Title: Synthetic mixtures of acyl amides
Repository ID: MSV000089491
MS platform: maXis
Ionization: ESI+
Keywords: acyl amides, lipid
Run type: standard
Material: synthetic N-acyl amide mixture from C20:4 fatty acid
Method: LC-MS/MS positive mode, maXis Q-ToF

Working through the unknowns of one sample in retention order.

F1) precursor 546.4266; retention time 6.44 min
strong (>30%): 172.0963 [C8H14NO3+] 546.4272 [precursor]
medium (5-30%): 95.0879 101.0591 [C5H9O2+] 144.0808 154.0874 [C8H12NO2+] 159.1155 173.0961 [C12H13O+] 189.1256 235.0990 243.1727 307.1639 358.3084 359.2493 415.3664 528.4185 [C32H54N3O3+ (H2O lost)] 529.4130 530.4056 543.2868 544.3758
ID: Ion C32H56N3O4+, likely [M+H]+ of C32H55N3O4; structure open.
Chance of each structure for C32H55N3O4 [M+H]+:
- CCCCCC=CCC=CCC=CCC=CCCCC(=O)NCCCCNCCCNC(=O)CCCC(=O)O (in silico) 0.17
- not listed 0.83

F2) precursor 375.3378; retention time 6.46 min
strong (>30%): 358.3111 [C24H40NO+ (NH3 lost)]
medium (5-30%): 91.0544 [C7H7+] 93.0700 [C7H9+] 95.0854 [C7H11+] 105.0701 [C8H9+] 107.0854 [C8H11+] 119.0855 [C9H11+] 121.1011 [C9H13+] 131.0853 [C10H11+] 133.1011 [C10H13+] 147.1168 [C11H15+] 203.1801 [C15H23+ (C9H20N2O lost)] 359.3146 375.3376 [precursor]
weak (<5%): 79.0546 [C6H7+] 81.0700 [C6H9+] 95.0602 98.0602 109.1011 117.0697 126.0915 135.1169 145.1011 [C11H13+] 157.1010 161.1328 171.1171 175.1477 360.3175
ID: A weak lead: FA 21:4 amide of 1,3-diaminopropane, C24H42N2O, [M+H]+.

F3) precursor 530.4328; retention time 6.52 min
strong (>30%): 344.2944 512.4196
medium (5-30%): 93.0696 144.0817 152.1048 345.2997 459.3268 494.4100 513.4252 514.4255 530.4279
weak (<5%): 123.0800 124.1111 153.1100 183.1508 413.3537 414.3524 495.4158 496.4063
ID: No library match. Formula: undetermined. Losses from the precursor: 2 H2O to 494.4100. Fragments with one fitting formula: 93.0696 C7H9+.

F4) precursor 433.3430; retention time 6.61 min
strong (>30%): 84.0811 [C5H10N+] 130.0863 [C6H12NO2+]
medium (5-30%): 85.0844 91.0543 [C7H7+] 105.0699 [C8H9+] 119.0855 [C9H11+] 131.0883 133.1013 [C10H13+] 147.1134 [C6H15N2O2+] 203.1798 [C15H23+] 433.3433 [precursor]
weak (<5%): 79.0551 81.0696 93.0697 95.0854 107.0852 121.1010 129.1023 [C6H13N2O+] 145.1007 148.1160 157.1007 161.1334 171.1166 175.1490 189.1653 269.2271 287.2375 370.3104 [C25H40NO+ (CH5NO2 lost)]
ID: Likely the lipid FA 20:4 amide of lysine (C26H44N2O3, [M+H]+).

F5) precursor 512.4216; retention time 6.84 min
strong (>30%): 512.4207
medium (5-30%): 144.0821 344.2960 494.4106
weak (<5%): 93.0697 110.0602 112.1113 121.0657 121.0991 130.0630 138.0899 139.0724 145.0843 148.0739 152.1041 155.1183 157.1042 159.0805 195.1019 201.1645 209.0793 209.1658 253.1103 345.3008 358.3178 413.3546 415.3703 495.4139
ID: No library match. Formula: undetermined. Losses from the precursor: H2O to 494.4106. Fragments with one fitting formula: 155.1183 C8H15N2O+, 110.0602 C6H8NO+, 93.0697 C7H9+.

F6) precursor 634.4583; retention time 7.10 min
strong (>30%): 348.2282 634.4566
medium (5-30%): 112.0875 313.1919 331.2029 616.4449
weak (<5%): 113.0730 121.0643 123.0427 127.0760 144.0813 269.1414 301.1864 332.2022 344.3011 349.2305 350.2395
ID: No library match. Formula: undetermined. Fragments with one fitting formula: 127.0760 C7H11O2+.

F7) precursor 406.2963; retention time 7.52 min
strong (>30%): 105.0700 [C8H9+] 119.0855 [C9H11+] 120.0655 [C4H10NO3+]
medium (5-30%): 79.0540 [C6H7+] 81.0708 [C6H9+] 91.0546 [C7H7+] 93.0700 [C7H9+] 95.0861 [C7H11+] 102.0552 [C4H8NO2+] 107.0860 [C8H11+] 117.0700 [C9H9+] 121.1013 [C9H13+] 129.0697 [C10H9+] 131.0857 [C10H11+] 133.1010 [C10H13+] 135.1165 [C10H15+] 143.0854 [C11H11+] 145.1012 [C11H13+] 147.1169 [C11H15+] 157.1010 [C12H13+] 161.1325 [C12H17+] 171.1171 [C13H15+] 175.1478 [C13H19+] 185.1333 [C14H17+] 203.1807 269.2271 [C20H29+ (C4H11NO4 lost)] 287.2365 [C20H31O+ (C4H9NO3 lost)] 388.2876
ID: A weak lead: FA 20:4 amide of threonine, C24H39NO4, [M+H]+.

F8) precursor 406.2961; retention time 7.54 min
strong (>30%): 119.0854 [C9H11+] 120.0655 [C4H10NO3+]
medium (5-30%): 79.0545 [C6H7+] 81.0701 [C6H9+] 91.0545 [C7H7+] 93.0700 [C7H9+] 95.0854 [C7H11+] 102.0552 [C4H8NO2+] 105.0699 [C8H9+] 107.0861 [C8H11+] 117.0696 [C9H9+] 121.1017 [C9H13+] 129.0689 131.0853 [C10H11+] 133.1006 [C10H13+] 135.1180 [C10H15+] 143.0855 [C11H11+] 145.1018 [C11H13+] 147.1163 [C11H15+] 157.1002 161.1325 [C12H17+] 171.1163 [C13H15+] 175.1480 [C13H19+] 185.1337 189.1631 [C14H21+] 203.1803 [C15H23+] 269.2268 [C20H29+ (C4H11NO4 lost)] 287.2361
ID: A weak lead: FA 20:4 amide of threonine, C24H39NO4, [M+H]+.

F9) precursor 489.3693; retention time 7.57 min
strong (>30%): 358.3112 [C24H40NO+ (C5H9NO3 lost)] 359.3138
medium (5-30%): 93.0702 [C7H9+] 117.0703 [C9H9+] 133.1016 [C10H13+] 144.0811 145.0990 168.1031 [C9H14NO2+] 185.1292 [C9H17N2O2+] 186.1143 188.0712 [C11H10NO2+] 203.1405 203.1775
weak (<5%): 107.0868 109.1024 112.0751 [C6H10NO+] 114.0547 119.0868 126.0534 131.0851 140.1067 [C8H14NO+] 154.0500 [C7H8NO3+] 161.1344 243.2110 360.3180 375.3367 [C24H43N2O+ (C5H6O3 lost)] 376.3387 471.3672
ID: Ion C29H49N2O4+, likely [M+H]+ of C29H48N2O4; structure open.
Chance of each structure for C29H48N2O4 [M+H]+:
- CCCCCC=CCC=CCC=CCC=CCCCC(=O)NCCCCNC(=O)CCCC(=O)O (in silico) 0.16
- not listed 0.84

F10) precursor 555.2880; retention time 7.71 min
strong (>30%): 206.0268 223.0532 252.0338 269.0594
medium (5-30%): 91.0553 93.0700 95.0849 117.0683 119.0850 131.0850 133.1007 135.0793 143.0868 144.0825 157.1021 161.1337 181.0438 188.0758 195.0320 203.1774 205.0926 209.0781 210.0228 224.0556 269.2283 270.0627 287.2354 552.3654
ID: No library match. Formula: undetermined. Fragments with one fitting formula: 93.0700 C7H9+.

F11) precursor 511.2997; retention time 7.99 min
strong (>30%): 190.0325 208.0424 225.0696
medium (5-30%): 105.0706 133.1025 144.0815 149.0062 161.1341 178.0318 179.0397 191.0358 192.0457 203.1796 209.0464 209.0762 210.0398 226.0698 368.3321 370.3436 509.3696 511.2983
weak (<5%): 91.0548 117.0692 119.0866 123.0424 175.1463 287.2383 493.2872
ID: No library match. Formula: undetermined. Fragments with one fitting formula: 105.0706 C8H9+.

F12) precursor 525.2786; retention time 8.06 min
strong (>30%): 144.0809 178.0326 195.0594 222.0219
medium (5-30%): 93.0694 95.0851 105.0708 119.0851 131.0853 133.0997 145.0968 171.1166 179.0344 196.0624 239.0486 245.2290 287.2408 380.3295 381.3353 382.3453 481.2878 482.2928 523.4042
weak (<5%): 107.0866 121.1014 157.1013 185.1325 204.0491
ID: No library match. Tentative formulas, best first: C30H41N2O4S+ (score 0.21, explains 65%). Losses from the precursor: CO2 to 481.2878. Fragments with one fitting formula: 171.1166 C13H15+, 145.0968 C6H13N2O2+, 131.0853 C10H11+, 119.0851 C9H11+, 95.0851 C7H11+, 93.0694 C7H9+.

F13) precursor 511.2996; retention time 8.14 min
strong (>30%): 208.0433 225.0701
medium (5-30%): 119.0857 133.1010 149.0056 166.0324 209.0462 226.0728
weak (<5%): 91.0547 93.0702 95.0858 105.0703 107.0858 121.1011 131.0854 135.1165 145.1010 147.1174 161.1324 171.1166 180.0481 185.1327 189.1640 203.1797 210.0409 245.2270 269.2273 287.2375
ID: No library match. Formula: undetermined. Fragments with one fitting formula: 133.1010 C10H13+, 119.0857 C9H11+.

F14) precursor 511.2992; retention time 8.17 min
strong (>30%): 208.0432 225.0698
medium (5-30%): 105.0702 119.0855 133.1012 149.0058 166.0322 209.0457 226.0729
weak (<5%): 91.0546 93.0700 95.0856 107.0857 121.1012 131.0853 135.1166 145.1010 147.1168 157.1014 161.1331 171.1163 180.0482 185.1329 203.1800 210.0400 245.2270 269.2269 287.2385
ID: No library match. Formula: undetermined. Fragments with one fitting formula: 133.1012 C10H13+, 119.0855 C9H11+, 105.0702 C8H9+.

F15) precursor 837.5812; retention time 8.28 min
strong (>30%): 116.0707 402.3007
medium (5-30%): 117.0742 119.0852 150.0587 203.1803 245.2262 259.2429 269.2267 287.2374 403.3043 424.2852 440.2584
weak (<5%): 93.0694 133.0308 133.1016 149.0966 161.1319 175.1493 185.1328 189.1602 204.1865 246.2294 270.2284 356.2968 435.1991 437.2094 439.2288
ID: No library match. Formula: undetermined. Fragments with one fitting formula: 119.0852 C9H11+, 116.0707 C5H10NO2+.
